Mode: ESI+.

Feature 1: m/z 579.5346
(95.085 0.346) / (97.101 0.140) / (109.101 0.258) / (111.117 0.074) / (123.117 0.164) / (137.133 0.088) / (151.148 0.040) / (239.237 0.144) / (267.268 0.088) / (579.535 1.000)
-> Ion formula probably C37H71O4+. Retention 3798 s.
Peaks:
- m/z 579.535 C37H71O4+ precursor
- m/z 267.268 C18H35O+
- m/z 239.237 C16H31O+
- m/z 151.148 C11H19+
- m/z 137.133 C10H17+
- m/z 123.117 C9H15+
- m/z 111.117 C8H15+
- m/z 109.101 C8H13+
- m/z 97.101 C7H13+
- m/z 95.085 C7H11+

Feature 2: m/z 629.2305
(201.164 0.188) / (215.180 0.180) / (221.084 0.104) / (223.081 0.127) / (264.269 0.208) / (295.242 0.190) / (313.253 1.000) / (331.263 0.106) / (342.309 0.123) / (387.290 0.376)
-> No formula scored well. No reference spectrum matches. Retention 3709 s.

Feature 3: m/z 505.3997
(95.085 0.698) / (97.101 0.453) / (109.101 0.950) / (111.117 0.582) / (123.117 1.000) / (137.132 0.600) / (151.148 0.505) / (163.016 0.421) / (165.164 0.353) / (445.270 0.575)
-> Ion formula probably C30H53N2O4+. This scan alone may not settle the call. Estimated probability 0.69. Retention 3761 s.
Peaks:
- m/z 165.164 C12H21+
- m/z 151.148 C11H19+
- m/z 137.132 C10H17+
- m/z 123.117 C9H15+
- m/z 111.117 C8H15+
- m/z 109.101 C8H13+
- m/z 97.101 C7H13+
- m/z 95.085 C7H11+

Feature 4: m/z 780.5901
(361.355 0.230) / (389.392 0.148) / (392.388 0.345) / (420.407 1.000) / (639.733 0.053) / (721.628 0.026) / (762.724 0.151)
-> Ion formula probably C45H83NO7P+. This scan alone may not settle the call. Some main peaks are unassigned, so the spectrum may be mixed. Retention 3714 s.

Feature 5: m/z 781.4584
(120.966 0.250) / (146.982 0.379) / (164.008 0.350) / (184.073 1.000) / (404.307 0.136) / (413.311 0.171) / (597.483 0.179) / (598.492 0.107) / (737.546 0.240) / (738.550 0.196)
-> No formula scored well. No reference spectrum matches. Retention 3851 s.

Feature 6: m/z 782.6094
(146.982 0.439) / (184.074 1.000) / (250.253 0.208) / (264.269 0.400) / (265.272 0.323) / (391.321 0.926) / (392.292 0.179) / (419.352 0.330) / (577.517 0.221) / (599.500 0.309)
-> Ion formula probably C45H85NO7P+. Estimated probability 0.77. Retention 3753 s.
Peaks:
- m/z 577.517 C37H69O4+
- m/z 419.352 C27H47O3+
- m/z 392.292 C20H43NO4P+
- m/z 391.321 C25H43O3+
- m/z 264.269 C18H34N+
- m/z 250.253 C17H32N+
- m/z 184.074 C5H15NO4P+

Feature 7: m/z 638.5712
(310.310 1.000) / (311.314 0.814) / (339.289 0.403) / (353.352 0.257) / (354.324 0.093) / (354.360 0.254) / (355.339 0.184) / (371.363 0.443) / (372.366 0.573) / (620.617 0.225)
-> Ion formula probably C39H76NO5+. Retention 3687 s.

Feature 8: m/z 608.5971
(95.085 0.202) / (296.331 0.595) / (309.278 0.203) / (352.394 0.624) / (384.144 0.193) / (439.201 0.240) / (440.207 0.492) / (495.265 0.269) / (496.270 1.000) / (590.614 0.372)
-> Ion formula probably C39H78NO3+. Retention 3776 s.

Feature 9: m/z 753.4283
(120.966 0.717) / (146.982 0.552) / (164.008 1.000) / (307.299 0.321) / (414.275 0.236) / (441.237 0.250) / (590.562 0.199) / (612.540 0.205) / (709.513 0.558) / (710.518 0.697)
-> No formula scored well. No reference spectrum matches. Retention 3719 s.

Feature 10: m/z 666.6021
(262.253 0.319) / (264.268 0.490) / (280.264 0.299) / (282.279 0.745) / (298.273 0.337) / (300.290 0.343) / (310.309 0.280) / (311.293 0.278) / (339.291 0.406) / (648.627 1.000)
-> Ion formula probably C41H80NO5+. Estimated probability 0.81. Retention 3823 s.
Peaks:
- m/z 339.291 C21H39O3+
- m/z 311.293 C20H39O2+
- m/z 310.309 C20H40NO+
- m/z 300.290 C18H38NO2+
- m/z 298.273 C18H36NO2+
- m/z 282.279 C18H36NO+
- m/z 280.264 C18H34NO+
- m/z 264.268 C18H34N+
- m/z 262.253 C18H32N+

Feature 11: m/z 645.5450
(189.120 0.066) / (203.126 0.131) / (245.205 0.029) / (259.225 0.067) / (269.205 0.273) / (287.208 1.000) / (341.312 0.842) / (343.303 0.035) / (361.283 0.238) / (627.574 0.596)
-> Ion formula probably C41H73O5+. This scan alone may not settle the call. Some main peaks are unassigned, so the spectrum may be mixed. Retention 3701 s.

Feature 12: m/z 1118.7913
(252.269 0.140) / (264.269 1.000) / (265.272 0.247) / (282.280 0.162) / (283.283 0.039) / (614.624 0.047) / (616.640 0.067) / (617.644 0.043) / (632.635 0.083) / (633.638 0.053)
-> [M+H-H2O]+ of C60H113NO18; a weak lead is CCCCCCCCCCCCCC=CC(O)C(COC1OC(CO)C(OC2OC(CO)C(OC3OC(CO)C(O)C(O)C3O)C(O)C2O)C(O)C1O)NC(=O)CCCCCCCCCCCCCCCCCCCCCCC or something close to it. Class: Sphingolipids. Estimated probability 0.53. Retention 3694 s.
Chance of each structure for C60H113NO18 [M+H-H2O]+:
- CCCCCCCCCCCCCC=CC(O)C(COC1OC(CO)C(OC2OC(CO)C(OC3OC(CO)C(O)C(O)C3O)C(O)C2O)C(O)C1O)NC(=O)CCCCCCCCCCCCCCCCCCCCCCC, p=0.25
- CCCCCCCCCCCCCC=CC(O)C(COC1OC(CO)C(O)C(OC2OC(CO)C(O)C(O)C2O)C1OC1OC(CO)C(O)C(O)C1O)NC(=O)CCCCCCCCCCCCCCCCCCCCCCC, p=0.07
- CCCCCCCCCCCCCC=CC(O)C(COC1OC(COC2OC(CO)C(OC3OC(CO)C(O)C(O)C3O)C(O)C2O)C(O)C(O)C1O)NC(=O)CCCCCCCCCCCCCCCCCCCCCCC, p=0.06
- iGb3Cer d18:1/24:0, CCCCCCCCCCCCCC=CC(O)C(COC1OC(CO)C(OC2OC(CO)C(O)C(OC3OC(CO)C(O)C(O)C3O)C2O)C(O)C1O)NC(=O)CCCCCCCCCCCCCCCCCCCCCCC, p=0.06
- other, p=0.56
Peaks:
- m/z 632.635 C42H82NO2+
- m/z 616.640 C42H82NO+
- m/z 282.280 C18H36NO+
- m/z 264.269 C18H34N+
- m/z 252.269 C17H34N+

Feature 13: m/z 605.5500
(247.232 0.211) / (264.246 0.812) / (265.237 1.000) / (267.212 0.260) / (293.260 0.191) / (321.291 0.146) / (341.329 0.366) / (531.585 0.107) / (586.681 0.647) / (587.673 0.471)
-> The ion is C39H73O4+. This scan alone may not settle the call. Some main peaks are unassigned, so the spectrum may be mixed. Retention 3811 s.

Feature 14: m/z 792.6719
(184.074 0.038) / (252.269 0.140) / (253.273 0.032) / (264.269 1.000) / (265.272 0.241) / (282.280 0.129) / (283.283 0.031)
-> A weak lead: HexCer 42:2;O2, C48H91NO8, [M+H-H2O]+. Estimated probability 0.70. Retention 3674 s.
Peaks:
- m/z 282.280 C18H36NO+
- m/z 264.269 C18H34N+
- m/z 252.269 C17H34N+

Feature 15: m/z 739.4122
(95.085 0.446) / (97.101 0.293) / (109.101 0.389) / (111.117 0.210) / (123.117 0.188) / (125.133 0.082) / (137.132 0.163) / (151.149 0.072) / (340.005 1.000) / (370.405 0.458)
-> By mass alone: 137.132 C10H17+, 125.133 C9H17+, 123.117 C9H15+, 111.117 C8H15+, 109.101 C8H13+, 97.101 C7H13+, 95.085 C7H11+. No formula scored well. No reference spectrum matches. Retention 3794 s.

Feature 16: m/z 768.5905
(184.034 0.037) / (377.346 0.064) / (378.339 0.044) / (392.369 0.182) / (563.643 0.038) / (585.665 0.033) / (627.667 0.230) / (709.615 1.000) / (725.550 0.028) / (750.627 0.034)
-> Ion formula probably C44H83NO7P+. This scan alone may not settle the call. Retention 3718 s.

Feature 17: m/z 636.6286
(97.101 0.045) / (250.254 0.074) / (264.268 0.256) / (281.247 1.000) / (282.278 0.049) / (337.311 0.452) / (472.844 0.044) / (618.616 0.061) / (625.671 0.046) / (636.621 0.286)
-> Likely the lipid Cer 41:1;O2 (C41H81NO3, [M+H]+). Estimated probability 0.84. Retention 3889 s.
Peaks:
- m/z 636.621 C41H82NO3+ precursor
- m/z 618.616 C41H80NO2+
- m/z 337.311 C22H41O2+
- m/z 282.278 C18H36NO+
- m/z 281.247 C18H33O2+
- m/z 264.268 C18H34N+
- m/z 250.254 C17H32N+
- m/z 97.101 C7H13+

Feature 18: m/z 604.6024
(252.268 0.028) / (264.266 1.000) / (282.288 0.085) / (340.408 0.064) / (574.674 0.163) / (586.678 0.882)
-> Ion formula probably C40H78NO2+. Some main peaks are unassigned, so the spectrum may be mixed. Retention 3826 s.

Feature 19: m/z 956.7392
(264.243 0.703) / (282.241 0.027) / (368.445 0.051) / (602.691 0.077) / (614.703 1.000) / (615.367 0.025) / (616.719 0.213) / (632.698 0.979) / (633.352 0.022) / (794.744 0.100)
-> Ion formula probably C54H102NO12+. This scan alone may not settle the call. Retention 3747 s.

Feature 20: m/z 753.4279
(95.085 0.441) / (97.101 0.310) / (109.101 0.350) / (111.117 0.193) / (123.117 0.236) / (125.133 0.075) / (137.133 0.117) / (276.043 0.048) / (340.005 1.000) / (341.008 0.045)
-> By mass alone: 137.133 C10H17+, 125.133 C9H17+, 123.117 C9H15+, 111.117 C8H15+, 109.101 C8H13+, 97.101 C7H13+, 95.085 C7H11+. No formula scored well. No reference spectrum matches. Retention 3846 s.

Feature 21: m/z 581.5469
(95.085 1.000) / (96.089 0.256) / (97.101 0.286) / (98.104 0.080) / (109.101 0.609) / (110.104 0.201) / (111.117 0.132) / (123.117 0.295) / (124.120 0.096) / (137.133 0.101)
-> By mass alone: 137.133 C10H17+, 123.117 C9H15+, 111.117 C8H15+, 109.101 C8H13+, 97.101 C7H13+, 95.085 C7H11+. No formula scored well. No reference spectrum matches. Retention 3806 s.

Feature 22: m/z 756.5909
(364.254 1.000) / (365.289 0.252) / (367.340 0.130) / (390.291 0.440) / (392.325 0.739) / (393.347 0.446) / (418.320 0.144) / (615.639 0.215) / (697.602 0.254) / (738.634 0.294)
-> The ion is C43H83NO7P+. This scan alone may not settle the call. Retention 3717 s.

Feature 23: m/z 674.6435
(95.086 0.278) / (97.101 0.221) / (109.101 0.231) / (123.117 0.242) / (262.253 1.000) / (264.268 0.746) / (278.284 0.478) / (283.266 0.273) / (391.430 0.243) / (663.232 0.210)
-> A weak lead: Cer 44:2;O3, C44H85NO4, [M+H-H2O]+. Estimated probability 0.51. Retention 3857 s.
Peaks:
- m/z 391.430 C28H55+
- m/z 278.284 C19H36N+
- m/z 264.268 C18H34N+
- m/z 262.253 C18H32N+
- m/z 123.117 C9H15+
- m/z 109.101 C8H13+
- m/z 97.101 C7H13+
- m/z 95.086 C7H11+

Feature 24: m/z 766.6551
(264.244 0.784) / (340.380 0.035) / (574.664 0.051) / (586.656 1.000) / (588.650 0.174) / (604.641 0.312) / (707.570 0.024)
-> The ion is C46H88NO7+. This scan alone may not settle the call. Retention 3678 s.

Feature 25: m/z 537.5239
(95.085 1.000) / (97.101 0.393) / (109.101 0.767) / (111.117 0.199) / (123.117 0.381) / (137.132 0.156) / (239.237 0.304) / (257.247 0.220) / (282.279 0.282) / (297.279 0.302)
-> Formula candidates: C35H69O3+, score 0.71. The first would be C35H68O3 as [M+H]+. Assuming C35H69O3+: main product ions: 297.279 C19H37O2+, 257.247 C16H33O2+, 239.237 C16H31O+, 137.132 C10H17+, 123.117 C9H15+, 111.117 C8H15+, 109.101 C8H13+, 97.101 C7H13+, 95.085 C7H11+. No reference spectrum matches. Retention 3803 s.

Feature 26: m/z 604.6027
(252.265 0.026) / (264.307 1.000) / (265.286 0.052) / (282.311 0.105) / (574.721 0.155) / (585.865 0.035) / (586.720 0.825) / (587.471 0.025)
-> Ion formula probably C40H78NO2+. This scan alone may not settle the call. Some main peaks are unassigned, so the spectrum may be mixed. Retention 3680 s.

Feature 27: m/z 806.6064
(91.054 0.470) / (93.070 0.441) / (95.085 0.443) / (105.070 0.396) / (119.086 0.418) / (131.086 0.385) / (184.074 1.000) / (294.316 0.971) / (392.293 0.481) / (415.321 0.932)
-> Ion formula probably C47H85NO7P+. Estimated probability 0.69. Retention 3709 s.
Peaks:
- m/z 415.321 C27H43O3+
- m/z 392.293 C20H43NO4P+
- m/z 294.316 C20H40N+
- m/z 184.074 C5H15NO4P+
- m/z 131.086 C10H11+
- m/z 119.086 C9H11+
- m/z 105.070 C8H9+
- m/z 95.085 C7H11+
- m/z 93.070 C7H9+
- m/z 91.054 C7H7+

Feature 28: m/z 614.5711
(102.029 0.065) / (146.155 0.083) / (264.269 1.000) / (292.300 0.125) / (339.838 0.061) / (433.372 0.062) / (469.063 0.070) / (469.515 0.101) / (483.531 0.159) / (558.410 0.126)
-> Ion formula probably C37H76NO5+. Class: Glycerolipids. This scan alone may not settle the call. Estimated probability 0.84. Retention 3796 s.
Peaks:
- m/z 292.300 C20H38N+
- m/z 264.269 C18H34N+

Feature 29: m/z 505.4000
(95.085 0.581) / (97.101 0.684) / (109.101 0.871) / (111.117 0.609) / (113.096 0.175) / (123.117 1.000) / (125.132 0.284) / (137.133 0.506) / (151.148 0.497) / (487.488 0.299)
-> By mass alone: 151.148 C11H19+, 137.133 C10H17+, 125.132 C9H17+, 123.117 C9H15+, 113.096 C7H13O+, 111.117 C8H15+, 109.101 C8H13+, 97.101 C7H13+, 95.085 C7H11+. No formula scored well. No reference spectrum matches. Retention 3884 s.

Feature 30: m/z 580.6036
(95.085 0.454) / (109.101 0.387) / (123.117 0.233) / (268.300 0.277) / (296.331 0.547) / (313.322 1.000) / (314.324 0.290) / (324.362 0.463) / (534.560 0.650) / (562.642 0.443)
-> Ion C38H78NO2+, likely [M+H]+ of C38H77NO2; structure open. This scan alone may not settle the call. Estimated probability 0.71. Retention 3876 s.
Peaks:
- m/z 534.560 C36H72NO+
- m/z 324.362 C22H46N+
- m/z 296.331 C20H42N+
- m/z 268.300 C18H38N+
- m/z 123.117 C9H15+
- m/z 109.101 C8H13+
- m/z 95.085 C7H11+

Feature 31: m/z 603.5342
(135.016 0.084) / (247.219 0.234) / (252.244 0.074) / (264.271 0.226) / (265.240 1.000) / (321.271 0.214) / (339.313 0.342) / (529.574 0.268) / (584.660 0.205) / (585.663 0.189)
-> Ion formula probably C39H71O4+. Some main peaks are unassigned, so the spectrum may be mixed. Retention 3690 s.

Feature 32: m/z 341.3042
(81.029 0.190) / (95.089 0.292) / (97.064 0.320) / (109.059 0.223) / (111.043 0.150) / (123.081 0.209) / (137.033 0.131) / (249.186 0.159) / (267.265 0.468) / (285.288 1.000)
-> The ion is C21H41O3+. This scan alone may not settle the call. Some main peaks are unassigned, so the spectrum may be mixed. Retention 3798 s.

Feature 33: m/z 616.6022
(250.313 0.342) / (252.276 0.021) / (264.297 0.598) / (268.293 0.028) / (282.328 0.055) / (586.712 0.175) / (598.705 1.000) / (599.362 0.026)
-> The ion is C41H78NO2+. This scan alone may not settle the call. Some main peaks are unassigned, so the spectrum may be mixed. Retention 3767 s.

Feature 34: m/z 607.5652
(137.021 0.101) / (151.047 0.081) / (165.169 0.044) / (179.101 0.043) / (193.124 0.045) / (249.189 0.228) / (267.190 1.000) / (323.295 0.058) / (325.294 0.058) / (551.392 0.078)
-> The ion is C39H75O4+. This scan alone may not settle the call. Some main peaks are unassigned, so the spectrum may be mixed. Retention 3910 s.

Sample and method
Organism: Homo sapiens
Mass spectrometer: LTQ Orbitrap Velos
Material: primary lung fibroblasts
Treatment: mock infection (no virus)
Method: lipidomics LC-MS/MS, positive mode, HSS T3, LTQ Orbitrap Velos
Time: 48 h
Project: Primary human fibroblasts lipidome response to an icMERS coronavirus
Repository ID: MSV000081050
